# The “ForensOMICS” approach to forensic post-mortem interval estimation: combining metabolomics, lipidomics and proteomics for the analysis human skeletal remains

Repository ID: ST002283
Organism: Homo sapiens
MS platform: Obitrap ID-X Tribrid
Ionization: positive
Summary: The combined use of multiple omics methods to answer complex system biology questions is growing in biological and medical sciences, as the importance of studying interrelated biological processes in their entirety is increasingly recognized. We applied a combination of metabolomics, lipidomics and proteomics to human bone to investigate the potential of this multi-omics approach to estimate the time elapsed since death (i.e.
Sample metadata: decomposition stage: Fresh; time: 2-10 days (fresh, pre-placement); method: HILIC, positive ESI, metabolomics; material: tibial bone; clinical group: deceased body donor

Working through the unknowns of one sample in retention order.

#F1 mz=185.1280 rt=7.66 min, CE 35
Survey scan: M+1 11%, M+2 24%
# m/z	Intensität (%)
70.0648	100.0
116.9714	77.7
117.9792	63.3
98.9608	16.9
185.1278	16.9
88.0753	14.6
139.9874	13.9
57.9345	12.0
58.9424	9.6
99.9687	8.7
Ion C9H17N2O2+, likely [M+H]+ of C9H16N2O2; structure open. Much of the strong signal is not assigned to this ion.

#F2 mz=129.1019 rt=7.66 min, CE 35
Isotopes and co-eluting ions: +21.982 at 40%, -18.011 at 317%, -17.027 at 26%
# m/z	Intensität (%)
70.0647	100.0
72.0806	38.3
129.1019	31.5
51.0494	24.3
Ion C6H13N2O+, likely [M+H]+ of C6H12N2O; structure open. Confidence 0.82.
Peaks:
- m/z 70.0647 C4H8N+ loss of C2H5NO
- m/z 72.0806 C4H10N+ loss of C2H3NO
- m/z 129.1019 precursor

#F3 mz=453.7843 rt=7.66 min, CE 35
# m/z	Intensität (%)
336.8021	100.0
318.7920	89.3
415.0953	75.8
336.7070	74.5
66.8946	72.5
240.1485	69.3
Likely inorganic or metal-containing ion. Confidence 0.65. The spectrum may be mixed.

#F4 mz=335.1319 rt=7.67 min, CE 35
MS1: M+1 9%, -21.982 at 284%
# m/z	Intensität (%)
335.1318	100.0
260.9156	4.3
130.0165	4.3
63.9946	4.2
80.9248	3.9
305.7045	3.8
Composition C13H20N4NaO5+; not identified further. This ion alone may not settle the call.

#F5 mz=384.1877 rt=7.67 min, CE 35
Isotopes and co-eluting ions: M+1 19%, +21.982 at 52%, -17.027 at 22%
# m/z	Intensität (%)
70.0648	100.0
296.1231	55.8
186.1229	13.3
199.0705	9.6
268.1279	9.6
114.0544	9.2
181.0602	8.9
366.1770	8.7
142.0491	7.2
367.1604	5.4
Ion C16H26N5O6+, likely [M+H]+ of C16H25N5O6; structure open. Confidence 0.82.
Peaks:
- m/z 70.0648 C4H8N+
- m/z 114.0544 C5H8NO2+
- m/z 142.0491 C6H8NO3+
- m/z 181.0602 C8H9N2O3+
- m/z 186.1229 C8H16N3O2+
- m/z 199.0705 C8H11N2O4+
- m/z 268.1279 C12H18N3O4+
- m/z 296.1231 C13H18N3O5+ loss of C3H8N2O
- m/z 367.1604 C16H23N4O6+ loss of NH3
Possible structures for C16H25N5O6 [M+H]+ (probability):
- CC(NC(=O)C1CCCN1C(=O)CNC(=O)C1CC(O)CN1C=O)C(N)=O (in silico) 0.19
- something else 0.81

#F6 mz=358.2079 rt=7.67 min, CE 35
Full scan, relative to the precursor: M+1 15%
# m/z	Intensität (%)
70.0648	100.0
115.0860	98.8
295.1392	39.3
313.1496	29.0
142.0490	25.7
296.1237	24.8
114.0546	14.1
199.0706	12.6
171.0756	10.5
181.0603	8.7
Ion formula probably C15H28N5O5+. This scan alone may not settle the call. Confidence 0.70.
Peaks:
- m/z 70.0648 C4H8N+
- m/z 114.0546 C5H8NO2+
- m/z 115.0860 C5H11N2O+
- m/z 142.0490 C6H8NO3+
- m/z 171.0756 C7H11N2O3+
- m/z 181.0603 C8H9N2O3+
- m/z 199.0706 C8H11N2O4+
- m/z 295.1392 C13H19N4O4+ loss of C2H9NO
- m/z 313.1496 C13H21N4O5+ loss of C2H7N

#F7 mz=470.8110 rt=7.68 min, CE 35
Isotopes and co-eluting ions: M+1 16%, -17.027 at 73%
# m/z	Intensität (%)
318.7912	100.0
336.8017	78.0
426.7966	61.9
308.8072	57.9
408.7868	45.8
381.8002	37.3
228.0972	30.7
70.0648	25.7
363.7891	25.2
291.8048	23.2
Likely inorganic or metal-containing ion. Confidence 0.65.

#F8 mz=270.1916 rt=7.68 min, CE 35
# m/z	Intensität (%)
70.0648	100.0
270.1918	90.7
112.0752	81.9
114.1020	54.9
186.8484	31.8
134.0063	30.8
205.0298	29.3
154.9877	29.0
Ion formula probably C12H24N5O2+. Confidence 0.63.
Peaks:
- m/z 70.0648 C4H8N+
- m/z 112.0752 C6H10NO+
- m/z 114.1020 C5H12N3+
- m/z 270.1918 precursor

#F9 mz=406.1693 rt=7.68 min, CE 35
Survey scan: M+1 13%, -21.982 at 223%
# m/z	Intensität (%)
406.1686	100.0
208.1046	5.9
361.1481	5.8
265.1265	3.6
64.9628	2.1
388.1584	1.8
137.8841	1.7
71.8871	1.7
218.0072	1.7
Ion C16H25N5NaO6+, likely [M+Na]+ of C16H25N5O6; structure open. This ion alone may not settle the call. Confidence 0.76.
Peaks:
- m/z 208.1046 C8H15N3NaO2+
- m/z 265.1265 C10H18N4NaO3+
- m/z 388.1584 C16H23N5NaO5+ loss of H2O
- m/z 406.1686 precursor

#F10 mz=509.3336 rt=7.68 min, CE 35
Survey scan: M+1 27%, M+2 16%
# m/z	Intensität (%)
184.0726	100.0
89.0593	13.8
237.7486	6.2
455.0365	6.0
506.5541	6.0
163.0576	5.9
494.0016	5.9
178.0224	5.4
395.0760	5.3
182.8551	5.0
Tentatively CCCCCCCCCCCCCCCC(=O)NC(COP(=O)([O-])OCC[N+](C)(C)C)C(=O)O or a related isomer (C24H49N2O7P, [M+H]+). Confidence 0.57.
Peaks:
- m/z 184.0726 C5H15NO4P+
Possible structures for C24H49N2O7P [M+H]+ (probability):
- CCCCCCCCCCCCCCCC(=O)NC(COP(=O)([O-])OCC[N+](C)(C)C)C(=O)O 0.57
- something else 0.43

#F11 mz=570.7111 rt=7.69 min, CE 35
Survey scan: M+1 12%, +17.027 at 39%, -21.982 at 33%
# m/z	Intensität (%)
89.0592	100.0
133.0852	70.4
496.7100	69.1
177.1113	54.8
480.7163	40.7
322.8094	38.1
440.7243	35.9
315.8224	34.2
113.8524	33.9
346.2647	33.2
Likely inorganic or metal-containing ion. This scan alone may not settle the call. Confidence 0.78.

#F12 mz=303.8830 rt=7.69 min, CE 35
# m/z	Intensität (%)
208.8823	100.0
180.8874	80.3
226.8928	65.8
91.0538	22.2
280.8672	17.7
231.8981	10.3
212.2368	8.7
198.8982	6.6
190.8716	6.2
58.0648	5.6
Likely inorganic or metal-containing ion. Confidence 0.80.

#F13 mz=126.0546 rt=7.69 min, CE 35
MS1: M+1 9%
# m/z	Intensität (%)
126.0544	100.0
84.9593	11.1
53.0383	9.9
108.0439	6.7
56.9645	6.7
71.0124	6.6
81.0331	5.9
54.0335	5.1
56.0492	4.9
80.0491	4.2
Ion C6H8NO2+, likely [M+H]+ of C6H7NO2; structure open. Confidence 0.80.
Peaks:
- m/z 53.0383 C4H5+ loss of C2H3NO2
- m/z 54.0335 C3H4N+ loss of C3H4O2
- m/z 56.0492 C3H6N+ loss of C3H2O2
- m/z 71.0124 C3H3O2+ loss of C3H5N
- m/z 80.0491 C5H6N+ loss of CH2O2
- m/z 81.0331 C5H5O+ loss of CH3NO
- m/z 108.0439 C6H6NO+ loss of H2O
- m/z 126.0544 precursor
Possible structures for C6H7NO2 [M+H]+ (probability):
- 7-methyl-4H-1,4-oxazepin-5-one, CC1=CC(=O)NC=CO1 0.09
- 2-methyl-4H-1,4-oxazepin-5-one, CC1=CNC(=O)C=CO1 0.06
- Cc1occc(=O)c1N (in silico) 0.04
- 2-methyl-1,4-oxazepin-6-ol, CC1=CN=CC(O)=CO1 0.03
- Cc1c(N)occc1=O (in silico) 0.03
- something else 0.75

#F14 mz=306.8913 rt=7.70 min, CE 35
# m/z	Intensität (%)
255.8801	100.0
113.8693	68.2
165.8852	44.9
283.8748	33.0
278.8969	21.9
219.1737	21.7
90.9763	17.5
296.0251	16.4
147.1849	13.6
Likely inorganic or metal-containing ion. Confidence 0.80.

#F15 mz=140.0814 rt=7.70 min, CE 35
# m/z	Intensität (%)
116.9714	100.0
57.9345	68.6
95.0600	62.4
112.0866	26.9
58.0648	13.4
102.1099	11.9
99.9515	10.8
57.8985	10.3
Ion formula probably C6H10N3O+. This scan alone may not settle the call. Much of the strong signal is not assigned to this ion. The spectrum may be mixed.
